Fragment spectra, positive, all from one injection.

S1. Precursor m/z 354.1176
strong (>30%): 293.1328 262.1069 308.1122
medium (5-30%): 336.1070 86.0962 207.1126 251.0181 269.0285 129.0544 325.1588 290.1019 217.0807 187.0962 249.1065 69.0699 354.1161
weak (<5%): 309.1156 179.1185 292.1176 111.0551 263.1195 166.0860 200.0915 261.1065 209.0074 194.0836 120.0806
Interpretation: C16H20NO8+; most likely C16H19NO8 as [M+H]+. No structure assigned. This scan alone may not settle the call. Elutes at 3.3 min.
Peak assignments: m/z 69.0699 C5H9+; m/z 86.0962 C5H12N+; m/z 129.0544 C6H9O3+; m/z 166.0860 C9H12NO2+; m/z 187.0962 C9H15O4+; m/z 251.0181 C11H7O7+; m/z 262.1069 C14H16NO4+ (C2H4O4 lost); m/z 269.0285 C11H9O8+ (C5H11N lost); m/z 290.1019 C15H16NO5+ (CH2O2 + H2O lost); m/z 292.1176 C15H18NO5+ (CH2O3 lost); m/z 308.1122 C15H18NO6+ (CH2O2 lost); m/z 336.1070 C16H18NO7+ (H2O lost); m/z 354.1161 C16H20NO8+ (precursor)

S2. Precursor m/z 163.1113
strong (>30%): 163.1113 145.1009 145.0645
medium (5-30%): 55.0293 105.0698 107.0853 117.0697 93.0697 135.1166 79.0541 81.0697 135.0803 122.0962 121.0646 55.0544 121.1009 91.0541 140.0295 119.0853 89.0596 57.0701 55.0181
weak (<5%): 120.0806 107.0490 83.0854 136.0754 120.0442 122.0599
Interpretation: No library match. No formula scored well. Precursor loses H2O to 145.1009, CO to 135.1166, C2H4 to 135.0803, C2H6O to 117.0697. Fragments with one fitting formula: 145.1009 C11H13+, 135.1166 C10H15+, 135.0803 C9H11O+, 122.0962 C8H12N+, 121.1009 C9H13+, 121.0646 C8H9O+, 120.0806 C8H10N+, 119.0853 C9H11+, 117.0697 C9H9+, 107.0853 C8H11+, 107.0490 C7H7O+, 105.0698 C8H9+, 93.0697 C7H9+, 91.0541 C7H7+, 83.0854 C6H11+, 81.0697 C6H9+, 79.0541 C6H7+, 57.0701 C4H9+, 55.0544 C4H7+, 55.0181 C3H3O+. Often a marker: 91.0541 (benzyl or tropylium); isomers are possible. Elutes at 3.3 min.

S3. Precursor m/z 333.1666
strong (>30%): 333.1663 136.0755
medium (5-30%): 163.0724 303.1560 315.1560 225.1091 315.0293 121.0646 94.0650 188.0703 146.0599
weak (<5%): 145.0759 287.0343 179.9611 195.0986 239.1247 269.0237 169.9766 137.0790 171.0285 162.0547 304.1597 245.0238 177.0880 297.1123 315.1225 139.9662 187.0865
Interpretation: Composition C17H26NaO5+; not identified further. Another ion of the same compound would help confirm this. Elutes at 3.3 min.
Peak assignments: m/z 121.0646 C8H9O+; m/z 163.0724 C8H12NaO2+; m/z 171.0285 C7H7O5+; m/z 177.0880 C9H14NaO2+; m/z 195.0986 C9H16NaO3+; m/z 225.1091 C10H18NaO4+; m/z 239.1247 C11H20NaO4+ (C6H6O lost); m/z 303.1560 C16H24NaO4+ (CH2O lost); m/z 315.1560 C17H24NaO4+ (H2O lost); m/z 333.1663 C17H26NaO5+ (precursor)

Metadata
Organism or sample type: Alternaria
Acquired on: Q Exactive
Study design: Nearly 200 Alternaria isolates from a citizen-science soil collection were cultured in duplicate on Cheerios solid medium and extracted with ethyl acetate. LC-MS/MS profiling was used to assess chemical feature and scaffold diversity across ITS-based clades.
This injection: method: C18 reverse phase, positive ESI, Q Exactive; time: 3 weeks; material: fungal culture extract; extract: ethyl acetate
Title: Chemical and Genetic Fungal Diversity
Repository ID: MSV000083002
